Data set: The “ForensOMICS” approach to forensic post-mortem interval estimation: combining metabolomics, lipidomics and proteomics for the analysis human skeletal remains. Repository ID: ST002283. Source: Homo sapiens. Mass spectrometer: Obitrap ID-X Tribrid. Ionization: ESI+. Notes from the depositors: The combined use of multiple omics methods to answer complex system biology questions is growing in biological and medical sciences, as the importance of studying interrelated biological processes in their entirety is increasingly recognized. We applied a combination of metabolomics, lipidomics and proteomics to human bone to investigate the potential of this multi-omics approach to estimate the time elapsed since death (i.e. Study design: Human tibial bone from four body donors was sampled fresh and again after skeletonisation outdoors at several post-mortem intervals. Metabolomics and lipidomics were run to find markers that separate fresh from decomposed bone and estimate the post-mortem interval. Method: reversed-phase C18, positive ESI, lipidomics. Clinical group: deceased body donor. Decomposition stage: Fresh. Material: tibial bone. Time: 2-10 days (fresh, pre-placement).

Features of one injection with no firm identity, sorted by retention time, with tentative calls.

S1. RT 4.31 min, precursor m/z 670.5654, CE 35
Dominant (70-100%): 313.2743 [C19H37O3+],339.2909 [C21H39O3+],617.5126 [C39H69O5+ (2 H2O + NH3 lost)]
Major (30-70%): 81.0699 [C6H9+],95.0856 [C7H11+],467.3755 [C28H51O5+],507.4045,589.4845 [C37H65O5+ (C2H11NO2 lost)]
Minor (10-30%): 79.0544 [C6H7+],89.0597,93.0700 [C7H9+],95.9959,97.1012 [C7H13+],107.0860 [C8H11+],109.1013 [C8H13+],121.1012,135.1171,147.1167 [C11H15+],149.1329 [C11H17+],151.1117 [C10H15O+],161.1329 [C12H17+],199.8876,229.1434 [C12H21O4+],259.2061 [C18H27O+],261.0398,277.2165 [C18H29O2+],283.2640 [C18H35O2+],340.2922,341.3079 [C24H39N+•],351.2542 [C21H35O4+],477.3945,495.3954,537.2280,607.4948 [C37H67O6+ (C2H9NO lost)],619.5665,670.5665 [precursor]
What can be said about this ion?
Ion C39H76NO7+, likely [M+NH4]+ of C39H72O7; structure open.

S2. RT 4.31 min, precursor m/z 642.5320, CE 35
Dominant (70-100%): 313.2745 [C19H37O3+],507.4056
Major (30-70%): 467.3749 [C28H51O5+],589.4845 [C37H65O5+ (2 H2O + NH3 lost)]
Minor (10-30%): 81.0699 [C6H9+],83.0857 [C6H11+],89.0598,93.0699 [C7H9+],95.0857 [C7H11+],97.1012 [C7H13+],107.0856 [C8H11+],109.1013 [C8H13+],133.0861,229.1438 [C12H21O4+],277.2169 [C18H29O2+],351.2541 [C21H35O4+],479.3754,607.4918 [C37H67O6+ (H2O + NH3 lost)]
Trace (0-10%): 79.0544 [C6H7+],85.1012 [C6H13+],91.0543 [C7H7+],97.0648 [C6H9O+],103.0391 [C4H7O3+],121.1015,123.1172 [C9H15+],135.1168,147.1175 [C11H15+],149.1326 [C11H17+],239.2375 [C16H31O+],241.1961 [C18H25+],241.2168 [C15H29O2+],259.2068 [C18H27O+],285.2437 [C17H33O3+],311.2586 [C19H35O3+],339.2906 [C21H39O3+],477.3957
What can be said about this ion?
Best ion formula, uncertain: C37H72NO7+.

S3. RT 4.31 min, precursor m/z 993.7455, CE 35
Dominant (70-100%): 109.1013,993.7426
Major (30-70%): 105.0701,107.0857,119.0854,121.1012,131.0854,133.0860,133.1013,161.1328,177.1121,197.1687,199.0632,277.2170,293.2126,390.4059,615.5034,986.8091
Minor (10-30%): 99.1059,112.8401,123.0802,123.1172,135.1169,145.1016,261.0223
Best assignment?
Best ion formula, uncertain: C57H102NO12+. The selected precursor is its M+1 isotope peak.

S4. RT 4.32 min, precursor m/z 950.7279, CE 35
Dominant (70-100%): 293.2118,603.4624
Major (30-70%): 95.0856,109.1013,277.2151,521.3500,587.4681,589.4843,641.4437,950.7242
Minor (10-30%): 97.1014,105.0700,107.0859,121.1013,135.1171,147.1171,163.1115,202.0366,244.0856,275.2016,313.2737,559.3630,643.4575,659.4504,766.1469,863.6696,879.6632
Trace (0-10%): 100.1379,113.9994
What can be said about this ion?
Best ion formula, uncertain: C48H102NO16+. The selected precursor is its M+2 isotope peak.

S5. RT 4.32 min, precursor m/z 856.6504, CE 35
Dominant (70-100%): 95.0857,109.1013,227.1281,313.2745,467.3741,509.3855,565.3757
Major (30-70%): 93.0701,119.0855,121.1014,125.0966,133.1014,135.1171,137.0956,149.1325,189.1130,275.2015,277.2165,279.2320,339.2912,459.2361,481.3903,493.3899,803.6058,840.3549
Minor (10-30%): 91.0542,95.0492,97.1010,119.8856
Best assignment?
Small ions: 149.1325 C11H17+, 133.1014 C10H13+, 125.0966 C8H13O+, 119.0855 C9H11+, 109.1013 C8H13+, 97.1010 C7H13+, 95.0857 C7H11+, 95.0492 C6H7O+, 93.0701 C7H9+, 91.0542 C7H7+.

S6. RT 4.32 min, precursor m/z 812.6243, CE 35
Dominant (70-100%): 109.1012 [C8H13+],227.1285 [C12H19O4+],467.3746 [C28H51O5+],483.3693 [C28H51O6+],521.3478,589.4824 [C37H65O5+]
Major (30-70%): 93.0700 [C7H9+],95.0857 [C7H11+],107.0857 [C8H11+],125.0963 [C8H13O+],183.9289,277.2173 [C18H29O2+],313.2745 [C19H37O3+],339.2913 [C24H37N+•],424.4545,465.3585 [C28H49O5+],481.3902 [C29H53O5+],495.3718,503.3373,508.2186,547.4752,607.4868,617.5157 [C39H69O5+],653.3103,710.8147,759.5802 [C46H79O8+ (2 H2O + NH3 lost)]
Minor (10-30%): 97.1013 [C7H13+],119.0859 [C9H11+],133.1013 [C10H13+],171.1022 [C9H15O3+],189.1119 [C9H17O4+],210.0581,253.1447 [C14H21O4+],398.9922,457.3472,771.0513
Which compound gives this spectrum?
Best ion formula, uncertain: C46H86NO10+. A better scan would help confirm this.

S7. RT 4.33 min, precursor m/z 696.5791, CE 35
Dominant (70-100%): 339.2909 [C21H39O3+],615.5000 [C39H67O5+ (C2H11NO2 lost)]
Major (30-70%): 351.2542 [C21H35O4+]
Minor (10-30%): 81.0700 [C6H9+],83.0858 [C6H11+],89.0599,95.0857 [C7H11+],121.1015,241.1956 [C18H25+],259.2059 [C18H27O+],277.2168 [C18H29O2+],493.3907 [C30H53O5+],503.4097,533.4215,633.5079 [C39H69O6+ (C2H9NO lost)],696.5800 [precursor]
Trace (0-10%): 107.0855 [C8H11+],107.1029,109.1013 [C8H13+],120.9689,132.8578,135.1171,147.1177 [C11H15+],240.8490,294.2812,353.2704 [C21H37O4+],357.0438,374.3230,374.6956,400.8865
Best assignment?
Ion C41H78NO7+, likely [M+NH4]+ of C41H74O7; structure open.

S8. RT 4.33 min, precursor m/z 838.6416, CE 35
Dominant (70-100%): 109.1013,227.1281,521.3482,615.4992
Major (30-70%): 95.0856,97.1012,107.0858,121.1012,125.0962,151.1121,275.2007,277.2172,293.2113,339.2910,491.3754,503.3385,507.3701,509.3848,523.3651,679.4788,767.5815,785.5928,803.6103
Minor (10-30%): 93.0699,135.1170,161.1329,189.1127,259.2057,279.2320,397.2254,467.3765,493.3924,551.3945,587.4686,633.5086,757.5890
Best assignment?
Small ions: 161.1329 C12H17+, 151.1121 C10H15O+, 125.0962 C8H13O+, 109.1013 C8H13+, 107.0858 C8H11+, 97.1012 C7H13+, 95.0856 C7H11+, 93.0699 C7H9+.

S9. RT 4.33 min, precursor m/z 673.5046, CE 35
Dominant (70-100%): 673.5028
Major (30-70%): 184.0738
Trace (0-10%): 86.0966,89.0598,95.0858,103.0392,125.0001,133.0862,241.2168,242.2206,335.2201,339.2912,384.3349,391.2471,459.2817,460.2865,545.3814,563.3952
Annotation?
Small ions: 133.0862 C6H13O3+, 89.0598 C4H9O2+, 86.0966 C5H12N+.

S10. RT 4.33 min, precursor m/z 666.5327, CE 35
Dominant (70-100%): 293.2119 [C18H29O3+],631.4949 [C39H67O6+ (H2O + NH3 lost)]
Major (30-70%): 339.2907 [C21H39O3+],367.2497 [C21H35O5+]
Minor (10-30%): 81.0700 [C6H9+],89.0597,133.0859
Trace (0-10%): 83.0857 [C6H11+],87.0441 [C4H7O2+],93.0698 [C7H9+],95.0857 [C7H11+],97.1013 [C7H13+],107.0858 [C8H11+],109.1013 [C8H13+],121.1014,125.0964 [C8H13O+],177.1126,260.1000,265.2514,275.2013 [C18H27O2+],342.4083,348.8409,370.8406,521.4039,633.5891
What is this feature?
Ion C39H72NO7+, likely [M+NH4]+ of C39H68O7; structure open.

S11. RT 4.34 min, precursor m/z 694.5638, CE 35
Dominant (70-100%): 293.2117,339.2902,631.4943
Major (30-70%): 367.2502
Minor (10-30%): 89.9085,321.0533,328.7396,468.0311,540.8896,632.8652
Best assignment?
Formula candidates: C41H76NO7+, score 0.65. Top candidate: [M+H]+ of C41H75NO7. If C41H76NO7+: assigned ions: 631.4943 C39H67O6+, 339.2902 C21H39O3+, 293.2117 C18H29O3+.

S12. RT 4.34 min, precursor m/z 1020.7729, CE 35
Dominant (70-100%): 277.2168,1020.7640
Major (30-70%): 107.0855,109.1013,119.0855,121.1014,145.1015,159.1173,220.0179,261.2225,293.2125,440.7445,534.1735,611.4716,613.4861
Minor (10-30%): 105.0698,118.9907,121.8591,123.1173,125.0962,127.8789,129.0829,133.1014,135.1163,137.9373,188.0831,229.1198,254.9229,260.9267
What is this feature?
Small ions: 159.1173 C12H15+, 145.1015 C11H13+, 133.1014 C10H13+, 125.0962 C8H13O+, 123.1173 C9H15+, 119.0855 C9H11+, 109.1013 C8H13+, 107.0855 C8H11+, 105.0698 C8H9+.

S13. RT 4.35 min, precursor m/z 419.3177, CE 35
Dominant (70-100%): 71.0856 [C5H11+],149.0236 [C8H5O3+]
Major (30-70%): 85.1012 [C6H13+],150.0270
Minor (10-30%): 72.0889,86.1046
Trace (0-10%): 69.9399,73.0774,87.8623,89.0598,95.1000,110.0053,134.9961,149.0454,167.0341 [C8H7O4+],176.9436,192.2169,226.0072,396.0591,414.9296
Which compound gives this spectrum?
Ion C26H43O4+, likely [M+H]+ of C26H42O4; structure open. Likely class: Benzene and substituted derivatives. A better scan would help confirm this.
Ranked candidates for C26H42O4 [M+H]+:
  Diisononyl phthalate, CC(C)CCCCCCOC(=O)c1ccccc1C(=O)OCCCCCCC(C)C (0.29)
  CC(C)CCCCCCCCCCCOC(=O)c1ccccc1C(=O)OCC(C)C (0.06)
  Dinonyl phthalate, CCCCCCCCCOC(=O)c1ccccc1C(=O)OCCCCCCCCC (0.06)
  Octyl decyl phthalate, CCCCCCCCCCOC(=O)c1ccccc1C(=O)OCCCCCCCC (0.06)
  bis(4,5-dimethylheptyl) benzene-1,2-dicarboxylate, CCC(C)C(C)CCCOC(=O)c1ccccc1C(=O)OCCCC(C)C(C)CC (0.03)
  none of these (0.50)

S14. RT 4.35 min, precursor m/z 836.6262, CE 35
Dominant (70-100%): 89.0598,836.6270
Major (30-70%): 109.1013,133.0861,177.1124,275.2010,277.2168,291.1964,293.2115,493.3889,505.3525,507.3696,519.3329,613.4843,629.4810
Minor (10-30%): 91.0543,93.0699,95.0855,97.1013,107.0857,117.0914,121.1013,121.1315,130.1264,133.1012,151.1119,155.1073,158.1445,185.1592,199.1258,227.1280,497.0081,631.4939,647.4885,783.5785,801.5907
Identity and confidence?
Small ions: 155.1073 C9H15O2+, 151.1119 C10H15O+, 133.1012 C10H13+, 133.0861 C6H13O3+, 117.0914 C6H13O2+, 109.1013 C8H13+, 107.0857 C8H11+, 97.1013 C7H13+, 95.0855 C7H11+, 93.0699 C7H9+, 91.0543 C7H7+, 89.0598 C4H9O2+. The spectrum may be mixed.

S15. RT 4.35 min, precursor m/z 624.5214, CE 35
Dominant (70-100%): 561.4530 [C35H61O5+ (C2H9NO lost)]
Major (30-70%): 89.0598,311.2587 [C19H35O3+]
Minor (10-30%): 81.0701 [C6H9+],83.0856 [C6H11+],85.1012 [C6H13+],87.0442 [C4H7O2+],95.0856 [C7H11+],117.0912 [C6H13O2+],133.0862,177.1125,241.2529 [C16H33O+],299.2951 [C19H39O2+],571.4746 [C37H63O4+ (2 H2O + NH3 lost)],589.4847 [C37H65O5+ (H2O + NH3 lost)],606.4826
Trace (0-10%): 93.0700 [C7H9+],97.1014 [C7H13+],106.0539,112.0802,121.1014,134.0899,134.9728,172.9268,175.0966 [C8H15O4+],193.1116,251.2017 [C16H27O2+],261.2216 [C18H29O+],274.7912,285.2433 [C17H33O3+],293.2122 [C18H29O3+],294.2166,325.2379 [C19H33O4+],335.2589 [C21H35O3+],351.2547 [C21H35O4+],470.3477 [C26H48NO6+]
What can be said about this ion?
Best ion formula, uncertain: C37H70NO6+. The spectrum may be mixed.

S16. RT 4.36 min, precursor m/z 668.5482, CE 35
Dominant (70-100%): 339.2907 [C21H39O3+],493.3907 [C30H53O5+],505.3907,533.4219,615.5000 [C39H67O5+ (2 H2O + NH3 lost)]
Major (30-70%): 81.0700 [C6H9+],89.0598,95.0856 [C7H11+],133.0861,277.2171 [C18H29O2+],293.2119 [C18H29O3+],351.2544 [C21H35O4+],605.4799 [C37H65O6+ (C2H9NO lost)]
Minor (10-30%): 79.0543 [C6H7+],83.0856 [C6H11+],85.1013 [C6H13+],93.0701 [C7H9+],97.1014 [C7H13+],107.0857 [C8H11+],109.1014 [C8H13+],111.0807 [C7H11O+],121.1014,133.1014 [C10H13+],135.1170,147.1172 [C11H15+],149.1328 [C11H17+],259.2064 [C18H27O+],311.2593 [C19H35O3+],313.2742 [C19H37O3+],337.2754 [C21H37O3+],367.2493 [C21H35O5+],465.3585 [C28H49O5+],597.4919,633.5047
Trace (0-10%): 227.1283 [C12H19O4+],229.1442 [C12H21O4+]
What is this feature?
Ion C39H74NO7+, likely [M+NH4]+ of C39H70O7; structure open. A better scan would help confirm this.
